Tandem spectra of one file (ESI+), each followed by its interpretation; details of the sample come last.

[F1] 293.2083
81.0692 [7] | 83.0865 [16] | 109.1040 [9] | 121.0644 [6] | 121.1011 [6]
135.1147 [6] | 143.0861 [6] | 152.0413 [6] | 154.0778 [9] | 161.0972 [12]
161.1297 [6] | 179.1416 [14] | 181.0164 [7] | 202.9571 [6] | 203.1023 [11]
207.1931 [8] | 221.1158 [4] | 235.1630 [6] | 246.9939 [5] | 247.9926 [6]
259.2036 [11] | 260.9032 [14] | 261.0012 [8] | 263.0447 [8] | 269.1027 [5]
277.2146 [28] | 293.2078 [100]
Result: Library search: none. No confident formula. Elutes at 446 s.

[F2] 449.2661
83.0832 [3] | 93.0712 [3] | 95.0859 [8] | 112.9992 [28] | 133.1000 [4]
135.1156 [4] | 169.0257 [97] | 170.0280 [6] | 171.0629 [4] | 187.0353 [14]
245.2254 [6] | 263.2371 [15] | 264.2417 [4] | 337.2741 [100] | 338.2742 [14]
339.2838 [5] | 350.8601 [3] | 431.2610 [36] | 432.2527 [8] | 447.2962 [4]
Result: [M+H]+ of C22H41O7P; a weak lead is CCCCCC=CCC=CCCCCCCCC(=O)OCC(O)COP(=O)(O)OC or something close to it. Elutes at 467 s.
Candidates for C22H41O7P [M+H]+, with the chance of each: CCCCCC=CCC=CCCCCCCCC(=O)OCC(O)COP(=O)(O)OC (0.34); CCCCCC=CCC=CCCCCCCCC(=O)OC(CO)COP(=O)(O)OC (in silico) (0.04); not listed (0.62)
Peak formulas, by exact mass: 95.0859: C7H11+; 112.9992: CH6O4P+; 169.0257: C4H10O5P+; 245.2254: C18H29+; 263.2371: C18H31O+; 337.2741: C21H37O3+

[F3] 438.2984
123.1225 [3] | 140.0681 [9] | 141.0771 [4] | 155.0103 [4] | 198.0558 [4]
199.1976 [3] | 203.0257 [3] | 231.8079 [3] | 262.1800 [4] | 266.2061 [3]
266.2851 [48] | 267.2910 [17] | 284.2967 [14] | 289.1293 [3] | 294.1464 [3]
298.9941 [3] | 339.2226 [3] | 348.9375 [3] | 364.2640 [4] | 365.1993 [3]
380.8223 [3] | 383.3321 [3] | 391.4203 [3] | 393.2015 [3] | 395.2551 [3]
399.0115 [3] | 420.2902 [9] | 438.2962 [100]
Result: Ion formula C21H45NO6P+; adduct and structure open. Elutes at 447 s.

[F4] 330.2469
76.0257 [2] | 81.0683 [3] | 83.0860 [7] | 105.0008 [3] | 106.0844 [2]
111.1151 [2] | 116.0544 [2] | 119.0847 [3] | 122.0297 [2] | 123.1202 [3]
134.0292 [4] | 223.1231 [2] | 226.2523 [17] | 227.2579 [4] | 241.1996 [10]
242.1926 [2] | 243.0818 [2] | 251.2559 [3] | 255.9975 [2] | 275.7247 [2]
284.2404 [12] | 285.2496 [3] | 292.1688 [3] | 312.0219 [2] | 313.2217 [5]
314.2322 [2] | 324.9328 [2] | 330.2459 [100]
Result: Tentative composition C18H36NO2S+. Elutes at 466 s.

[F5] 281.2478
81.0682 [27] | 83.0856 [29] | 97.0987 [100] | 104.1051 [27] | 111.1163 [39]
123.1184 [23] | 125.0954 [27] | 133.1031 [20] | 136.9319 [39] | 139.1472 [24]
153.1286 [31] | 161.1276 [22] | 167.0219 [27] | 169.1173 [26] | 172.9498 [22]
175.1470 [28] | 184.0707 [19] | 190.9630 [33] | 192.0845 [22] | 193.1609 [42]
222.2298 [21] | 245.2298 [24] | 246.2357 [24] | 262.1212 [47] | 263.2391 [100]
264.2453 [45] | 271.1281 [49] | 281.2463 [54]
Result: Ion formula C18H33O2+; adduct and structure open. Much of the strong signal is not assigned to this ion. Elutes at 453 s.

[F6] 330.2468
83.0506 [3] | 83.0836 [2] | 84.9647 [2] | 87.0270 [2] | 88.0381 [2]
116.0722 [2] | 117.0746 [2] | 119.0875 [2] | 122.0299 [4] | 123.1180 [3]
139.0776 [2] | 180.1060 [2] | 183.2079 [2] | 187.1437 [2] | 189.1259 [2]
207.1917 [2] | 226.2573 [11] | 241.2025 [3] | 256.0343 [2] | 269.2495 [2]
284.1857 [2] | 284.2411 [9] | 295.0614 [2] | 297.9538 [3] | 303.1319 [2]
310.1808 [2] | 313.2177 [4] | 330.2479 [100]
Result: Tentative composition C18H36NO2S+. A better scan would help confirm this. Elutes at 465 s.

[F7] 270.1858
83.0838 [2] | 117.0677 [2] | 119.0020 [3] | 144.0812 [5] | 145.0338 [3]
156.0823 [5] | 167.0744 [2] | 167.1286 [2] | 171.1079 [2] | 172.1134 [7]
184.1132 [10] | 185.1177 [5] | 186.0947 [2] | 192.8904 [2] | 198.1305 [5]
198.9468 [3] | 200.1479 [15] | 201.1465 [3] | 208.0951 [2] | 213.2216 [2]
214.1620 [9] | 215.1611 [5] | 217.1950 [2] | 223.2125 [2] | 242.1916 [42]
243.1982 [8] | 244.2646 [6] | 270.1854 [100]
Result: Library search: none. No confident formula. Mass differences fit CO to 242.1916. By mass alone: 144.0812 C10H10N+. Elutes at 464 s.

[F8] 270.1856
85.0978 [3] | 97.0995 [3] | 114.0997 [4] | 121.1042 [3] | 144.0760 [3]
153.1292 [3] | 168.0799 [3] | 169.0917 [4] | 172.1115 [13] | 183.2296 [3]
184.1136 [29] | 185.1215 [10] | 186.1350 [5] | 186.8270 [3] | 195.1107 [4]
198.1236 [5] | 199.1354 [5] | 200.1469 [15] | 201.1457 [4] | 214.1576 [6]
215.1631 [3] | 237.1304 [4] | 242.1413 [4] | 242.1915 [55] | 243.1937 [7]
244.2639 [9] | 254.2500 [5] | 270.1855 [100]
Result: Ion formula C18H24NO+; adduct and structure open. A better scan would help confirm this. Elutes at 467 s.

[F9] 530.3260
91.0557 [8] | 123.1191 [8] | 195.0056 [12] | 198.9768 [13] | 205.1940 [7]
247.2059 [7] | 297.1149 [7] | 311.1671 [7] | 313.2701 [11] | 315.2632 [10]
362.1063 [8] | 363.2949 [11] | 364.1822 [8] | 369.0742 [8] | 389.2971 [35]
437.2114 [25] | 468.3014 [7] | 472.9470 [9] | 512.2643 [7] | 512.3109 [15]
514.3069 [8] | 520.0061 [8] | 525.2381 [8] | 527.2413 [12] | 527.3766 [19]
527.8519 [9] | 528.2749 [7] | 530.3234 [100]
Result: Tentative composition C27H49NO7P+. A better scan would help confirm this. Elutes at 456 s.

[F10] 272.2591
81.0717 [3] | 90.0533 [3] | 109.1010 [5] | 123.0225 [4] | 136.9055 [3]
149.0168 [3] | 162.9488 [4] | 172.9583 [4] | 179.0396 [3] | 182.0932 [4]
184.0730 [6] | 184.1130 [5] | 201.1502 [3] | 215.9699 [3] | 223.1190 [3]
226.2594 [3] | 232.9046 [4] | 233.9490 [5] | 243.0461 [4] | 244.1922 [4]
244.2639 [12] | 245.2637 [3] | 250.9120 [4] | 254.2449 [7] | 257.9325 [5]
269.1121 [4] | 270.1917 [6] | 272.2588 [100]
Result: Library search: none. No confident formula. Mass differences fit CO to 244.2639. Elutes at 462 s.

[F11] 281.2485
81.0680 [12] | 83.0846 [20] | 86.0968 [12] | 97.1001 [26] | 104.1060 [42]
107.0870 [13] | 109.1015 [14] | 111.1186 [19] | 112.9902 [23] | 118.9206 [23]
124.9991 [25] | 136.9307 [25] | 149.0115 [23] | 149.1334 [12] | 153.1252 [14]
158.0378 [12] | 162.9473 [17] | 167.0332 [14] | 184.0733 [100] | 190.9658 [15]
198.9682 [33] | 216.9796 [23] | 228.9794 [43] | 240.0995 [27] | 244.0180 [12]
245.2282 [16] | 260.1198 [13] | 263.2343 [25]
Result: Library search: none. No confident formula. Mass differences fit 2 H2O to 245.2282. By mass alone: 109.1015 C8H13+. Elutes at 450 s.

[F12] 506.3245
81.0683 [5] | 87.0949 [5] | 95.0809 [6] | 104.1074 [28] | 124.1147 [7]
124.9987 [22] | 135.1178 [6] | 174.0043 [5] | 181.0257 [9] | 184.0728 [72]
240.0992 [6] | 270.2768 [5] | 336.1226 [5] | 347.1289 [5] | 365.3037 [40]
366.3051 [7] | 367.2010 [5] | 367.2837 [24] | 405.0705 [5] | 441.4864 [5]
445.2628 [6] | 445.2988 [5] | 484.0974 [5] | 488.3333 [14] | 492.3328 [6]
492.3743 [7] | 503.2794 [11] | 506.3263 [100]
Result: Tentative composition C25H49NO7P+. Likely class: Glycerophospholipids. Elutes at 465 s.
Peak formulas, by exact mass: 104.1074: C5H14NO+; 181.0257: C5H10O5P+; 184.0728: C5H15NO4P+; 240.0992: C8H19NO5P+; 365.3037: C23H41O3+; 367.2837: C22H39O4+; 506.3263: C25H49NO7P+ (precursor)

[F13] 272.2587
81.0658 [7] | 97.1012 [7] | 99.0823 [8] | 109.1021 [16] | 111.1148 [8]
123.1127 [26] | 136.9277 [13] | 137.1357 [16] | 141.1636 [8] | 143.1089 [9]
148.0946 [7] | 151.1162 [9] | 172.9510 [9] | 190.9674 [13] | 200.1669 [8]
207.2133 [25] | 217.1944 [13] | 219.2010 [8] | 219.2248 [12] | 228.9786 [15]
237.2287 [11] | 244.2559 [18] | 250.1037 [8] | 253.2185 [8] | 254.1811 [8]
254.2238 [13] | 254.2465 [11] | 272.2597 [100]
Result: Ion formula C16H34NO2+; adduct and structure open. Much of the strong signal is not assigned to this ion. Elutes at 459 s.

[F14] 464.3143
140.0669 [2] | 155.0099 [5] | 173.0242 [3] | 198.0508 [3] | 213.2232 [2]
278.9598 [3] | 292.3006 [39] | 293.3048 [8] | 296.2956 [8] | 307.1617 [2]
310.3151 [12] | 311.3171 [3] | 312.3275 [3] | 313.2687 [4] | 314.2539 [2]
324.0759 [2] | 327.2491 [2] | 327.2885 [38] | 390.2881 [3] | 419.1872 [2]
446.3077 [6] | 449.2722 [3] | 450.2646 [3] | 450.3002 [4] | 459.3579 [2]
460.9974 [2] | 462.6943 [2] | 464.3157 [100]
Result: Tentative composition C23H47NO6P+. Likely class: Glycerophospholipids. Elutes at 457 s.
Peak formulas, by exact mass: 155.0099: C3H8O5P+; 292.3006: C20H38N+; 296.2956: C19H38NO+; 327.2885: C20H39O3+; 464.3157: C23H47NO6P+ (precursor)

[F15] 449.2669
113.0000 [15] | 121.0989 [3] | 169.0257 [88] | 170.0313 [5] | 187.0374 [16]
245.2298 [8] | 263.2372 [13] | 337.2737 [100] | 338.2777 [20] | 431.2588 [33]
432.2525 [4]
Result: [M+H]+ of C22H41O7P; a weak lead is CCCCCC=CCC=CCCCCCCCC(=O)OCC(O)COP(=O)(O)OC or something close to it. Elutes at 468 s.
Candidates for C22H41O7P [M+H]+, with the chance of each: CCCCCC=CCC=CCCCCCCCC(=O)OCC(O)COP(=O)(O)OC (0.34); CCCCCC=CCC=CCCCCCCCC(=O)OC(CO)COP(=O)(O)OC (in silico) (0.04); not listed (0.62)
Peak formulas, by exact mass: 113.0000: CH6O4P+; 169.0257: C4H10O5P+; 187.0374: C4H12O6P+; 263.2372: C18H31O+; 337.2737: C21H37O3+

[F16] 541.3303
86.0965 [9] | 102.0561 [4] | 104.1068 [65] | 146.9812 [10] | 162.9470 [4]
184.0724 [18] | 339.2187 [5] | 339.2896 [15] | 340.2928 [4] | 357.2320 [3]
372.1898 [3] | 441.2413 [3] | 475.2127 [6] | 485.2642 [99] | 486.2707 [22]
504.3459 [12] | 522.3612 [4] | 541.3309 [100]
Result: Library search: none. No confident formula. By mass alone: 104.1068 C5H14NO+, 86.0965 C5H12N+. Elutes at 447 s.

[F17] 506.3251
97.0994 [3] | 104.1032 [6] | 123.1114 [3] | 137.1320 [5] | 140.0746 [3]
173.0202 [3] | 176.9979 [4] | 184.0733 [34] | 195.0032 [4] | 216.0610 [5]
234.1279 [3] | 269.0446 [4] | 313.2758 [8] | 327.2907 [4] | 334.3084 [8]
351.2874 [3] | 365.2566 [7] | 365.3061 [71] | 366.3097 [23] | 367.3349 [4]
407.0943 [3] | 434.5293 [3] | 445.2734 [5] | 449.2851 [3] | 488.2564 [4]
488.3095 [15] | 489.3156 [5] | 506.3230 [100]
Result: Tentative composition C25H49NO7P+. Elutes at 459 s.
Peak formulas, by exact mass: 137.1320: C10H17+; 173.0202: C3H10O6P+; 184.0733: C5H15NO4P+; 234.1279: C17H16N+; 313.2758: C22H35N+•; 365.2566: C21H35NO4+•; 365.3061: C23H41O3+; 506.3230: C25H49NO7P+ (precursor)

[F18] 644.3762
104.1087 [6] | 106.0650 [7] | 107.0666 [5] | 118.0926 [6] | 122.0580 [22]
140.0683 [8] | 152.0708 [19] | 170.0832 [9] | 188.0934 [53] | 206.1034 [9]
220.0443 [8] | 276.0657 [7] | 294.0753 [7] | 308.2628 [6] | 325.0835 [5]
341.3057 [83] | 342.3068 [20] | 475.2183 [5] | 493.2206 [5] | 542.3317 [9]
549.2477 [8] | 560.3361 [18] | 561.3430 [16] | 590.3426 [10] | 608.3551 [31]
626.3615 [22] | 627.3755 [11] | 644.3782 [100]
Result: Ion C29H59NO12P+, likely [M+H]+ of C29H58NO12P; structure open. Likely class: Glycerophospholipids. Elutes at 467 s.
Candidates for C29H58NO12P [M+H]+, with the chance of each: CCCCCCCCCCCCCCCCCC(=O)OCC(O)COP(=O)(O)OCCNCC1(O)OCC(O)C(O)C1O (0.18); CCCCCCCCCCCCCCCCCC(=O)OC(CO)COP(=O)(O)OCCNCC1(O)OCC(O)C(O)C1O (0.17); not listed (0.65)
Peak formulas, by exact mass: 106.0650: C7H8N+; 152.0708: C8H10NO2+; 220.0443: C7H10NO7+; 325.0835: C15H18O6P+; 341.3057: C21H41O3+; 542.3317: C28H48NO9+; 560.3361: C28H51NO8P+ (CH8O4 lost); 561.3430: C28H52NO8P+•; 608.3551: C29H55NO10P+ (2 H2O lost); 644.3782: C29H59NO12P+ (precursor)

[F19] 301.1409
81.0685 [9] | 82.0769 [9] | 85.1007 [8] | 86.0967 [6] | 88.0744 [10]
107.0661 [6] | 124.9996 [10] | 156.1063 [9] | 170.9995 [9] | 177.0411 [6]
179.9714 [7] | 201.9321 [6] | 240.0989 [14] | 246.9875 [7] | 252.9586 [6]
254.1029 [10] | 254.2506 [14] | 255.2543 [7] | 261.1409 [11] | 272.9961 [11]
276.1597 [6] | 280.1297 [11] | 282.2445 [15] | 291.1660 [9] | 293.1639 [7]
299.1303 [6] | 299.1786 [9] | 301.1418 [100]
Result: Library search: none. No confident formula. By mass alone: 86.0967 C5H12N+, 85.1007 C6H13+. Elutes at 466 s.

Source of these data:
Species: Mus musculus
Acquired on: Bruker impact HD (Q-TOF)
Preparation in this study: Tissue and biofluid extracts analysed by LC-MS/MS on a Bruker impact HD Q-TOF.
Time: embryonic day 17.5
Material: maternal small intestine
Treatment: saline (vehicle control)
Dataset: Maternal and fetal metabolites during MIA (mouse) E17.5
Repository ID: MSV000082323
